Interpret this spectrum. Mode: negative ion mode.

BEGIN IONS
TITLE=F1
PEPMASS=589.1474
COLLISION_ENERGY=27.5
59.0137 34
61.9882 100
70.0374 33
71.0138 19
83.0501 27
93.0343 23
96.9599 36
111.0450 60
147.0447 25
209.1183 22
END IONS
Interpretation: Small ions: 71.0138 C3H3O2-, 59.0137 C2H3O2-.

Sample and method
Species named by the depositors: Salix chienii
Mass spectrometer: Q Exactive
Dataset: Reference metabolome of Salix chienii, several tissues, redundant spectra removed
